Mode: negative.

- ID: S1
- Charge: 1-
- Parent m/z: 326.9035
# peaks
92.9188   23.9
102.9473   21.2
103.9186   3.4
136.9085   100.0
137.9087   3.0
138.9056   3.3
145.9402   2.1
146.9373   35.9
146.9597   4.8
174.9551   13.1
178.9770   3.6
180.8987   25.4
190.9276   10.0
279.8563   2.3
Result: Reads as inorganic or metal-containing ion. (p = 0.80). Elutes at 20.4 min. CE 30.

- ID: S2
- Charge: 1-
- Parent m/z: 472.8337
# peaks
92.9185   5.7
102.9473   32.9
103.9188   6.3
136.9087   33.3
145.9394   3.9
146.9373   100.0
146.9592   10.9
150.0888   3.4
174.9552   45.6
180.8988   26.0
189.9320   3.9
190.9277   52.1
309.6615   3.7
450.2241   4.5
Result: Reads as inorganic or metal-containing ion. (p = 0.80). Elutes at 22.2 min. CE 30.

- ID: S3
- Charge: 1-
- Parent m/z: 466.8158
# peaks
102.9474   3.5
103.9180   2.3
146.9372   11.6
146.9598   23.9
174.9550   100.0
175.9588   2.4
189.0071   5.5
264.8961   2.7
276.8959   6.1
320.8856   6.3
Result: Reads as inorganic or metal-containing ion. (p = 0.80). Elutes at 24.2 min. CE 30.

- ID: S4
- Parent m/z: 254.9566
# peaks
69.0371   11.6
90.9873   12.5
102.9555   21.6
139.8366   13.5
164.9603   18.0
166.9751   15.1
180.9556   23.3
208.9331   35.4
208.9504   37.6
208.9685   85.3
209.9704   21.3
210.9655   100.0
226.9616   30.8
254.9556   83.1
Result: Reads as inorganic or metal-containing ion. (p = 0.80). Elutes at 24.2 min. CE 30.

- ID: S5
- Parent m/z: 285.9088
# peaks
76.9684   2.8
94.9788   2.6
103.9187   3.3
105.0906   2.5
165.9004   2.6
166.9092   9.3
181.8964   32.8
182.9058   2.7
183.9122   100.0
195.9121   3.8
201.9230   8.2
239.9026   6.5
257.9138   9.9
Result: Reads as inorganic or metal-containing ion. (p = 0.80). Elutes at 22.4 min. CE 30.

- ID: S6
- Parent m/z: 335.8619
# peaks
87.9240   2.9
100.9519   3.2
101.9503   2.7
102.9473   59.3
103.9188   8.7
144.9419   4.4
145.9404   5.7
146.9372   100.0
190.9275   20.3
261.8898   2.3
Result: Reads as inorganic or metal-containing ion. (p = 0.80). Elutes at 21.6 min. CE 30.

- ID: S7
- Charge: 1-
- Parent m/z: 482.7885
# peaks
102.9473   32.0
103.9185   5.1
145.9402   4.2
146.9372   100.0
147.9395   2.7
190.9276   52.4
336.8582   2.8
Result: Reads as inorganic or metal-containing ion. (p = 0.80) The spectrum may be mixed. Elutes at 20.1 min. CE 30.

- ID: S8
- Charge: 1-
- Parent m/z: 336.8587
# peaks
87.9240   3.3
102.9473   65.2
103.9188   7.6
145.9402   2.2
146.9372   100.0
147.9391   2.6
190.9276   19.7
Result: Reads as inorganic or metal-containing ion. (p = 0.80). Elutes at 20.6 min. CE 30.

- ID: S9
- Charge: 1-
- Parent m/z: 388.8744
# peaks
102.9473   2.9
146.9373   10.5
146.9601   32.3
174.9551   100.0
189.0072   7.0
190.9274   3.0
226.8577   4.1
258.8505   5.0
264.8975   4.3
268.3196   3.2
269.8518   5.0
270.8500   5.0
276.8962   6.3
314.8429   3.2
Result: Reads as inorganic or metal-containing ion. (p = 0.80). Elutes at 24.1 min. CE 30.

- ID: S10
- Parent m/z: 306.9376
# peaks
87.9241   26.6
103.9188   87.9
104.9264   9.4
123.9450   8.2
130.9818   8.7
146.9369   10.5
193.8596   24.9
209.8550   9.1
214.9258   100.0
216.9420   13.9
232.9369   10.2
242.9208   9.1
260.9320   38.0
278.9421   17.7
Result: Reads as inorganic or metal-containing ion. (p = 0.80). Elutes at 21.1 min. CE 30.

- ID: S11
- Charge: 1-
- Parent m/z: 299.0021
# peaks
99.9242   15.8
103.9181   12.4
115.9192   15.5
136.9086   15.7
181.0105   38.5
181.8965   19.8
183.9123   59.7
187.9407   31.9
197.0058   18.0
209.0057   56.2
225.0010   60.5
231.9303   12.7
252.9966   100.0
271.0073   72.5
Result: Precursor loses CO to 271.0073, CH2O2 to 252.9966. Elutes at 22.1 min. CE 30.

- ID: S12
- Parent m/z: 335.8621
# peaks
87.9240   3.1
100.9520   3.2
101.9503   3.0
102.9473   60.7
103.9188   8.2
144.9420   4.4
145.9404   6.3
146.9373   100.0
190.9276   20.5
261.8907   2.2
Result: Reads as inorganic or metal-containing ion. (p = 0.80). Elutes at 24.2 min. CE 30.

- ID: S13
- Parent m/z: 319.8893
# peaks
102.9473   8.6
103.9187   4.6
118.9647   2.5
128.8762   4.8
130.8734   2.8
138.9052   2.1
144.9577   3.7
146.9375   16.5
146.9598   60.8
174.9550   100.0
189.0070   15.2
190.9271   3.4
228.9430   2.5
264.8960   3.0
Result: Reads as inorganic or metal-containing ion. (p = 0.80). Elutes at 20.7 min. CE 30.

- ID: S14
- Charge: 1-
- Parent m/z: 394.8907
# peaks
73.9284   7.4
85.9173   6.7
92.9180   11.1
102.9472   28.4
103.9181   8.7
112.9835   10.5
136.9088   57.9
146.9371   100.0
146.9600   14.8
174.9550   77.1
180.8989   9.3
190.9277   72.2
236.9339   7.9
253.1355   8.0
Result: Reads as inorganic or metal-containing ion. (p = 0.80). Elutes at 21.3 min. CE 30.

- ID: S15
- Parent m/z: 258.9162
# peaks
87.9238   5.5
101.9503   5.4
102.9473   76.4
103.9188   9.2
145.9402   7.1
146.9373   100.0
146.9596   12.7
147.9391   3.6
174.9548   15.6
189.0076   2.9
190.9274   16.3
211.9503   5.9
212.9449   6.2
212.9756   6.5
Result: Reads as inorganic or metal-containing ion. (p = 0.80). Elutes at 24.1 min. CE 30.

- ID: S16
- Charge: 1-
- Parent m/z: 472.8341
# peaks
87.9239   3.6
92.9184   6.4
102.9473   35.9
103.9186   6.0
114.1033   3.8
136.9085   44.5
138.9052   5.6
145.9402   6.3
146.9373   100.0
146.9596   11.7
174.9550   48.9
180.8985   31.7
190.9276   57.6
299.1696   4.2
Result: Reads as inorganic or metal-containing ion. (p = 0.80). Elutes at 21.3 min. CE 30.

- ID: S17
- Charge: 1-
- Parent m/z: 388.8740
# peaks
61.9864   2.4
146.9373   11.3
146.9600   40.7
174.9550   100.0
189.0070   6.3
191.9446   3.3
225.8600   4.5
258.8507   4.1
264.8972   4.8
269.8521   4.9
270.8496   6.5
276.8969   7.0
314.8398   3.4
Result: Reads as inorganic or metal-containing ion. (p = 0.80). Elutes at 21.3 min. CE 30.

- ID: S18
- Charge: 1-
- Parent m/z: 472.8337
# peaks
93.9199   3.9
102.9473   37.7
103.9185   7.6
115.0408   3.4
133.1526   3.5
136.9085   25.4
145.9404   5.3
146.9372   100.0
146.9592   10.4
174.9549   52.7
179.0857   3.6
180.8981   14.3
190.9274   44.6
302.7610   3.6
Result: Reads as inorganic or metal-containing ion. (p = 0.80). Elutes at 20.7 min. CE 30.

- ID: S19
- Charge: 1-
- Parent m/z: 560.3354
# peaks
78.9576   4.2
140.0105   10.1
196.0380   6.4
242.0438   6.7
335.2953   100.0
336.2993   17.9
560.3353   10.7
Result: Unassigned. Elutes at 21.2 min. CE 30.

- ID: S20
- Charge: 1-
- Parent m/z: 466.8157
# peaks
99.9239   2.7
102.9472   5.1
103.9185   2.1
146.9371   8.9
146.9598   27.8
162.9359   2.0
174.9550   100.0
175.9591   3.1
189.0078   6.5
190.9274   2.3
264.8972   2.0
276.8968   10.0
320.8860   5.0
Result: Reads as inorganic or metal-containing ion. (p = 0.80). Elutes at 20.1 min. CE 30.

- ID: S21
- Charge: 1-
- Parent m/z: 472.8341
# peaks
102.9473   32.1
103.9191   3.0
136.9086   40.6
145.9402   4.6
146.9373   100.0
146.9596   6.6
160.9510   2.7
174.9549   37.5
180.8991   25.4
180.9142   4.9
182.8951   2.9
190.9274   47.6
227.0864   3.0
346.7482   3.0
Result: Reads as inorganic or metal-containing ion. (p = 0.80). Elutes at 24.1 min. CE 30.

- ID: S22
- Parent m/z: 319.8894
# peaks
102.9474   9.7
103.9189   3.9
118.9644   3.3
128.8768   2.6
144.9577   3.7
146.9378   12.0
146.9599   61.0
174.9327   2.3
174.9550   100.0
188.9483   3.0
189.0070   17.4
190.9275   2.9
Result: Reads as inorganic or metal-containing ion. (p = 0.80). Elutes at 24.2 min. CE 30.

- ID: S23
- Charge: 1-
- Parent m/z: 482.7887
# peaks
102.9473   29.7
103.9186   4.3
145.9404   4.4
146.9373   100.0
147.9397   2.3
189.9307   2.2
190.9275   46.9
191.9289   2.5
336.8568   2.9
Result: Reads as inorganic or metal-containing ion. (p = 0.80). Elutes at 24.2 min. CE 30.

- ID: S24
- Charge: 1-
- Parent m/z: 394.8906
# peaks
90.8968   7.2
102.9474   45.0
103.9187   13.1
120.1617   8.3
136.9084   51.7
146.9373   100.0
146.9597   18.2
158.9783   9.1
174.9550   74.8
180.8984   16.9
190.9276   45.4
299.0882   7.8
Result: Reads as inorganic or metal-containing ion. (p = 0.80). Elutes at 20.7 min. CE 30.

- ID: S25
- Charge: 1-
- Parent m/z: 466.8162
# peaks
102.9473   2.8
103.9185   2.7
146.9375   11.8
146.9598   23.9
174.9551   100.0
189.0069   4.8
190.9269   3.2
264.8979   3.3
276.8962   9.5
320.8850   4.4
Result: Reads as inorganic or metal-containing ion. (p = 0.80). Elutes at 21.6 min. CE 30.

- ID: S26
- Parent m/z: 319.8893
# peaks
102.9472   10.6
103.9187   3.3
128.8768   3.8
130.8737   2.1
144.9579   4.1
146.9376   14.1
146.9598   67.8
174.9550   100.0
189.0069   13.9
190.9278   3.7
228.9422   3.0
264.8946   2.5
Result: Reads as inorganic or metal-containing ion. (p = 0.80). Elutes at 21.6 min. CE 30.

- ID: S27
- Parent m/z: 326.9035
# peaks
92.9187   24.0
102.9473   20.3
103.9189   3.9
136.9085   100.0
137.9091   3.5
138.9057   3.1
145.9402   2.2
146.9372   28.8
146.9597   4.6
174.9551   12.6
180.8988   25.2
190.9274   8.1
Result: Reads as inorganic or metal-containing ion. (p = 0.80). Elutes at 24.1 min. CE 30.

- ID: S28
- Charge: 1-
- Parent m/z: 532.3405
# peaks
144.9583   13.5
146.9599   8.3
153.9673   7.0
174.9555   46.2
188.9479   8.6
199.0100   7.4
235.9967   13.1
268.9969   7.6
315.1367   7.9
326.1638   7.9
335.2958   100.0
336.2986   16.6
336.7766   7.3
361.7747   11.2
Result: Probably LPE 22:2, C27H52NO7P, as [M-H]-. (p = 0.71). Elutes at 20.5 min. CE 30.
Fragment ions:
- 144.9583 = C3NO4P-•
- 235.9967 = C6H7NO7P-
- 315.1367 = C15H24O5P-
- 335.2958 = C22H39O2- (C5H12NO5P lost)

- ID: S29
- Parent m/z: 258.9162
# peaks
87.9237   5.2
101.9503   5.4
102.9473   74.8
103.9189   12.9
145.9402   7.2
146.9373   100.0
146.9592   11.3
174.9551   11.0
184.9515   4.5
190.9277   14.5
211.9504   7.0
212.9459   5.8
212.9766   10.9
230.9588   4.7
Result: Reads as inorganic or metal-containing ion. (p = 0.80). Elutes at 21.8 min. CE 30.

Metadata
Source given for the study: Reticulitermes speratus
Instrument: Q Exactive
Sample: isolate: PKMC_MT552; organism: Reticulitermes speratus; sex: male
